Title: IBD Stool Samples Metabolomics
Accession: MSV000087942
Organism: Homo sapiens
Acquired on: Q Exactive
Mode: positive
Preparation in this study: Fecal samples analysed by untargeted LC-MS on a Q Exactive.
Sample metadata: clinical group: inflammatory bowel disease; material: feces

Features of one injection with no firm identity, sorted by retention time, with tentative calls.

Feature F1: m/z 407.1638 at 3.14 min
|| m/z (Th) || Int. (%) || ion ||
|| 69.0703 || 5 || C5H9+ ||
|| 84.0809 || 10 || C5H10N+ ||
|| 86.0965 || 47 || C5H12N+ ||
|| 88.0393 || 7 || C3H6NO2+ ||
|| 100.0759 || 8 || C5H10NO+ ||
|| 101.0711 || 6 || C4H9N2O+ ||
|| 107.0492 || 6 || C7H7O+ ||
|| 112.0759 || 6 || C6H10NO+ ||
|| 112.1123 || 24 || C7H14N+ ||
|| 120.0810 || 6 || C8H10N+ ||
|| 126.1281 || 9 || C8H16N+ ||
|| 127.0869 || 9 || C6H11N2O+ ||
|| 166.0865 || 5 || C9H12NO2+ ||
|| 169.1337 || 41 || C9H17N2O+ ||
|| 170.1373 || 7 ||  ||
|| 192.1026 || 7 || C11H14NO2+ ||
|| 197.1292 || 10 || C10H17N2O2+ ||
|| 213.1601 || 100 || C11H21N2O2+ ||
|| 214.1637 || 18 ||  ||
|| 233.0269 || 42 || C12H9O3S+ ||
|| 234.0304 || 7 ||  ||
|| 235.0421 || 6 || C12H11O3S+ ||
|| 241.1548 || 19 || C12H21N2O3+ ||
|| 242.1584 || 5 ||  ||
|| 282.1340 || 5 || C14H20NO5+ ||
|| 294.0794 || 5 || C14H16NO4S+ ||
|| 322.0746 || 9 || C15H16NO5S+ loss of C5H11N ||
|| 407.1642 || 7 || C20H27N2O5S+ precursor ||
Assignment: C20H27N2O5S+; most likely C20H26N2O5S as [M+H]+. No structure assigned. Class: Carboxylic acids and derivatives. This scan alone may not settle the call.

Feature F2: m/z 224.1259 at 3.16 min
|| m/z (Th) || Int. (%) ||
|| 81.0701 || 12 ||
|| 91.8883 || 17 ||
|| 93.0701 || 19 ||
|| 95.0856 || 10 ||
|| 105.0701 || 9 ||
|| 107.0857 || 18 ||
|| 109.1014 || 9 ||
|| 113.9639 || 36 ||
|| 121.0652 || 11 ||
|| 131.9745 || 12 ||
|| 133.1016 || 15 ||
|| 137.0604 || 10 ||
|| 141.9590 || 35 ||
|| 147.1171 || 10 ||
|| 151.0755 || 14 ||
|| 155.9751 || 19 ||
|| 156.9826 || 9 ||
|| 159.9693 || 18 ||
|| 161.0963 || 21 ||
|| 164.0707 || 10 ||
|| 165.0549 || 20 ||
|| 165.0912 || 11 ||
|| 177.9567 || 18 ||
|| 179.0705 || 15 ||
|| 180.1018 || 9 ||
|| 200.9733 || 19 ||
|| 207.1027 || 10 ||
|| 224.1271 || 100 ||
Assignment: Best ion formula, uncertain: C10H19NNaO3+. Another ion of the same compound would help confirm this. Much of the strong signal is not assigned to this ion.

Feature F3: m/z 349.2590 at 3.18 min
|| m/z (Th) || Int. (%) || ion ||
|| 67.0546 || 16 || C5H7+ ||
|| 69.0703 || 9 || C5H9+ ||
|| 81.0701 || 39 || C6H9+ ||
|| 85.0649 || 13 || C5H9O+ ||
|| 93.0700 || 22 || C7H9+ ||
|| 95.0856 || 38 || C7H11+ ||
|| 105.0700 || 17 || C8H9+ ||
|| 107.0856 || 20 || C8H11+ ||
|| 109.1014 || 22 || C8H13+ ||
|| 119.0859 || 11 || C9H11+ ||
|| 121.1015 || 32 || C9H13+ ||
|| 123.1170 || 14 || C9H15+ ||
|| 125.0965 || 10 || C8H13O+ ||
|| 133.0652 || 15 || C9H9O+ ||
|| 133.1016 || 13 || C10H13+ ||
|| 135.1172 || 39 || C10H15+ ||
|| 139.1122 || 10 || C9H15O+ ||
|| 147.1172 || 12 || C11H15+ ||
|| 149.1328 || 20 || C11H17+ ||
|| 161.1325 || 10 || C12H17+ ||
|| 224.0921 || 25 ||  ||
|| 277.2164 || 46 || C18H29O2+ loss of H8O4 ||
|| 278.2195 || 10 ||  ||
|| 295.2266 || 20 || C18H31O3+ loss of 3 H2O ||
|| 296.1000 || 13 ||  ||
|| 305.1363 || 9 ||  ||
|| 331.1154 || 100 ||  ||
|| 332.1186 || 23 ||  ||
Assignment: C18H37O6+; most likely C18H36O6 as [M+H]+. No structure assigned. Class: Fatty Acyls.
Chance of each structure for C18H36O6 [M+H]+: 9,10,12,13-Tetrahydroxyoctadecanoic acid, CCCCCC(O)C(O)CC(O)C(O)CCCCCCCC(=O)O, p=0.18 | O=C(O)CCCCCCCC(O)CCC(O)C(O)CCCCCO (in silico), p=0.05 | none of these, p=0.77

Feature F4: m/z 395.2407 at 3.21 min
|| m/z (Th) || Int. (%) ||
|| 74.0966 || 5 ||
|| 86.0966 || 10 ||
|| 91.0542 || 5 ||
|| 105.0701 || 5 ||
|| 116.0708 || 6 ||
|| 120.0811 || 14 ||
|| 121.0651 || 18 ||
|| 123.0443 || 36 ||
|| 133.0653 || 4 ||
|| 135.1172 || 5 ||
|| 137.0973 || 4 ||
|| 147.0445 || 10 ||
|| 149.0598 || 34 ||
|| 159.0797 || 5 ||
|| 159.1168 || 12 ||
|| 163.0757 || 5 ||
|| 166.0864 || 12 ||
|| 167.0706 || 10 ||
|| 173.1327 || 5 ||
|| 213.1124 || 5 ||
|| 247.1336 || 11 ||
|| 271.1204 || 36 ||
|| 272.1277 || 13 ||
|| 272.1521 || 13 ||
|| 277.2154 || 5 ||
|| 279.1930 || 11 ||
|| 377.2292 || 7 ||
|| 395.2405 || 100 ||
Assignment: Precursor loses H2O to 377.2292. Small ions: 173.1327 C13H17+, 159.1168 C12H15+, 135.1172 C10H15+, 123.0443 C7H7O2+, 121.0651 C8H9O+, 120.0811 C8H10N+, 116.0708 C5H10NO2+, 105.0701 C8H9+, 91.0542 C7H7+, 86.0966 C5H12N+, 74.0966 C4H12N+. Often a marker: 120.0811 (phenylalanine immonium), 86.0966 (leucine or isoleucine immonium); isomers are possible.

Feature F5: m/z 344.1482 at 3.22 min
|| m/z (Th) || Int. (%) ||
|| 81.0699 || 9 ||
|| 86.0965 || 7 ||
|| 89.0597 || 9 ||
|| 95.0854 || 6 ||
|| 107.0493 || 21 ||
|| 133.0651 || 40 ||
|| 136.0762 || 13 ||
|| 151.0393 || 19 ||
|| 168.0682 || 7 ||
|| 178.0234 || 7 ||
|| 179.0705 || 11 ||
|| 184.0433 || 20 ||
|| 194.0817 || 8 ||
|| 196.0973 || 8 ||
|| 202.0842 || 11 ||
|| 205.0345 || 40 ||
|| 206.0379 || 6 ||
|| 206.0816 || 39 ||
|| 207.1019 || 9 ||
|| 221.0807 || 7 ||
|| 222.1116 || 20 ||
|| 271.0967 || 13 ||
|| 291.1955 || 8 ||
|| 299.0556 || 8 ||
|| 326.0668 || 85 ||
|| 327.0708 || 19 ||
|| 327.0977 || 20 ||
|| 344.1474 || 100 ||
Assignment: Small ions: 136.0762 C8H10NO+, 107.0493 C7H7O+, 95.0854 C7H11+, 89.0597 C4H9O2+, 86.0965 C5H12N+, 81.0699 C6H9+.

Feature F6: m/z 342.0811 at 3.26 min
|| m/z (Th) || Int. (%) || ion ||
|| 81.0701 || 4 || C6H9+ ||
|| 86.0965 || 13 ||  ||
|| 93.0699 || 4 || C7H9+ ||
|| 105.0701 || 8 || C8H9+ ||
|| 107.0493 || 4 || C7H7O+ ||
|| 121.1014 || 4 ||  ||
|| 133.0653 || 9 || C9H9O+ ||
|| 163.0390 || 5 ||  ||
|| 168.0682 || 5 ||  ||
|| 173.0964 || 4 || C12H13O+ ||
|| 176.0267 || 5 ||  ||
|| 182.0818 || 10 ||  ||
|| 184.0432 || 10 || C11H5FN2+• ||
|| 191.1070 || 5 ||  ||
|| 202.0845 || 20 ||  ||
|| 203.0376 || 35 ||  ||
|| 204.0409 || 4 ||  ||
|| 205.0343 || 6 ||  ||
|| 217.0711 || 39 ||  ||
|| 218.0746 || 4 ||  ||
|| 297.0588 || 4 || C17H11ClFN2+ loss of CH3NO ||
|| 299.1369 || 4 ||  ||
|| 324.0703 || 77 || C18H12ClFN3+ loss of H2O ||
|| 325.0735 || 15 ||  ||
|| 325.1522 || 7 ||  ||
|| 326.0671 || 12 ||  ||
|| 326.0995 || 7 ||  ||
|| 342.0806 || 100 || C18H14ClFN3O+ precursor ||
Assignment: [M+H]+ of C18H13ClFN3O; best candidate, uncertain: alpha-Hydroxymidazolam, OCc1ncc2n1-c1ccc(Cl)cc1C(c1ccccc1F)=NC2. Class: Benzodiazepines.
Chance of each structure for C18H13ClFN3O [M+H]+: alpha-Hydroxymidazolam, OCc1ncc2n1-c1ccc(Cl)cc1C(c1ccccc1F)=NC2, p=0.66 | 4-hydroxymidazolam, Cc1ncc2n1-c1ccc(Cl)cc1C(c1ccccc1F)=NC2O, p=0.07 | none of these, p=0.27

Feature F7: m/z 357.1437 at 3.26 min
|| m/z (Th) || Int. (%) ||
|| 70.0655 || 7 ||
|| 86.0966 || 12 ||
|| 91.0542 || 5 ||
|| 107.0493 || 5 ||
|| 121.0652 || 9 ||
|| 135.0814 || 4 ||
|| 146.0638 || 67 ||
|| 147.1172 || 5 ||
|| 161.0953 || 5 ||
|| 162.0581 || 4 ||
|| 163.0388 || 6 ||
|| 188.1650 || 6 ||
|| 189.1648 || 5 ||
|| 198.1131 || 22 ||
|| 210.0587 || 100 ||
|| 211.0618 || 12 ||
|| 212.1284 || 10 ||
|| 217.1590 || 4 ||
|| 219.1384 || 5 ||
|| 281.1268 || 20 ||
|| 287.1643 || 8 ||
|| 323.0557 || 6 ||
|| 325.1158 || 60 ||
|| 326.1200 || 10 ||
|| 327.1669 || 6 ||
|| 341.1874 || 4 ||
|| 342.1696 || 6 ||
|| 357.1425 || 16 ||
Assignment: Best ion formula, uncertain: C17H22N2NaO5+. Another ion of the same compound would help confirm this. Much of the strong signal is not assigned to this ion.

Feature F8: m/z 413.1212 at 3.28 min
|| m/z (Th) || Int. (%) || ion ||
|| 70.0655 || 2 ||  ||
|| 81.0699 || 3 || C6H9+ ||
|| 84.0808 || 2 ||  ||
|| 86.0965 || 1 ||  ||
|| 93.0700 || 2 || C7H9+ ||
|| 95.0853 || 2 || C7H11+ ||
|| 97.0648 || 3 || C6H9O+ ||
|| 105.0702 || 2 || C8H9+ ||
|| 107.0493 || 2 || C7H7O+ ||
|| 122.0272 || 2 ||  ||
|| 123.0443 || 2 || C7H7O2+ ||
|| 124.0761 || 2 ||  ||
|| 133.0651 || 2 || C9H9O+ ||
|| 133.1015 || 2 || C10H13+ ||
|| 142.0267 || 20 || C6H6O4+• ||
|| 147.1169 || 2 || C11H15+ ||
|| 159.1169 || 2 || C12H15+ ||
|| 161.1326 || 2 || C12H17+ ||
|| 173.1330 || 2 || C13H17+ ||
|| 177.0549 || 2 || C10H9O3+ ||
|| 199.1483 || 2 || C15H19+ ||
|| 253.1949 || 2 ||  ||
|| 271.2061 || 5 ||  ||
|| 272.1284 || 2 ||  ||
|| 272.2087 || 2 ||  ||
|| 290.1020 || 2 ||  ||
|| 299.1386 || 2 ||  ||
|| 413.1209 || 100 || C20H22NaO8+ precursor ||
Assignment: Best ion formula, uncertain: C20H22NaO8+.
